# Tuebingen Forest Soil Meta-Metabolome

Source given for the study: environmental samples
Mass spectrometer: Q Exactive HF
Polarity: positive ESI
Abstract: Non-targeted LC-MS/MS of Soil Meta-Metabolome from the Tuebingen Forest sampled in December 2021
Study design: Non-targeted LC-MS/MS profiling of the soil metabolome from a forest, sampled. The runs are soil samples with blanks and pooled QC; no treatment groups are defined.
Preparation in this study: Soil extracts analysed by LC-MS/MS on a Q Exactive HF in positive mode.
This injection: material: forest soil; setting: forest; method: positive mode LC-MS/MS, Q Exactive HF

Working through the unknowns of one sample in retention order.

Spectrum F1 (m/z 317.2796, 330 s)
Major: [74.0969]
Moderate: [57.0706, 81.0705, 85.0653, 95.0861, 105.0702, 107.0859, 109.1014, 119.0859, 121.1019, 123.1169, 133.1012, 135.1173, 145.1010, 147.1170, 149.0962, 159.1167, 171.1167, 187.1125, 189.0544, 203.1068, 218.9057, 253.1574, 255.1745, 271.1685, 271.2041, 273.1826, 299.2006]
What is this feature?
Tentative composition C17H37N2O3+. A better scan would help confirm this. (p = 0.77)

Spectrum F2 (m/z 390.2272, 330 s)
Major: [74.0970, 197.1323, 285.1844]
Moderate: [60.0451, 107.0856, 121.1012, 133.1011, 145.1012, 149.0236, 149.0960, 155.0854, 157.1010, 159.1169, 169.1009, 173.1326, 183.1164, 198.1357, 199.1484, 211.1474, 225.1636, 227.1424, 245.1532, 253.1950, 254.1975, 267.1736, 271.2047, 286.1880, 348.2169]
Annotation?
Precursor loses C2H2O to 348.2169. Tentative composition C22H32NO5+. A better scan would help confirm this. (p = 0.80)

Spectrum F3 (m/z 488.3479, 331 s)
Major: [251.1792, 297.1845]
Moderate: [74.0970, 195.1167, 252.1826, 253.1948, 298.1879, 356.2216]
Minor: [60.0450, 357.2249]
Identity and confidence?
Candidate ion formulas, none certain: C28H46N3O4+ (score 0.26, explains 59%).

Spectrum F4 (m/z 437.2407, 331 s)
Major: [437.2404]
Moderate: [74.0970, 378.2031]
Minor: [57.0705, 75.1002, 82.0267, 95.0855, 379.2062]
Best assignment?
Tentative composition C24H34N2NaO4+. Another ion of the same compound would help confirm this. (p = 0.80)

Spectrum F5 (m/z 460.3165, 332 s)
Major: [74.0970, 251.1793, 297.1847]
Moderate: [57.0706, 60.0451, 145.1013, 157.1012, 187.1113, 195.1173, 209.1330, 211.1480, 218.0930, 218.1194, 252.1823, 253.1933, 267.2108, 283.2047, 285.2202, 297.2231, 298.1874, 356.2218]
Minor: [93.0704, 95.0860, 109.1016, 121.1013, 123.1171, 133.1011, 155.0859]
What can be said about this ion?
Low-mass fragments fit 157.1012 C12H13+.

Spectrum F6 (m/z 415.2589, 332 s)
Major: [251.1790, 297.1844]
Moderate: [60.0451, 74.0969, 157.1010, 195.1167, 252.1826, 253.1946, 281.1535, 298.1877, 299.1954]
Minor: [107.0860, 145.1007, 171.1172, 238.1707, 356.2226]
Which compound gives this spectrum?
Main product ions: 297.1844 C20H25O2+, 251.1790 C19H23+. Tentative composition C24H35N2O4+. (p = 0.51)

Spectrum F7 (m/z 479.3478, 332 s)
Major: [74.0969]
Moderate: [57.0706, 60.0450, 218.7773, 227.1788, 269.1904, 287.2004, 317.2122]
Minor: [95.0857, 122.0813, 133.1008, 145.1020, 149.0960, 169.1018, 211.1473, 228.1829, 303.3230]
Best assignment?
Low-mass fragments fit 74.0969 C4H12N+. Candidate ion formulas, none certain: C27H47N2O5+ (score 0.36, explains 52%).

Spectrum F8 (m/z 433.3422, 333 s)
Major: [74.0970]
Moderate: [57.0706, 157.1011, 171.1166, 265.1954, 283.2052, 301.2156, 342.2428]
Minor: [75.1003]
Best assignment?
Tentative composition C26H45N2O3+. Another ion of the same compound would help confirm this. (p = 0.78)
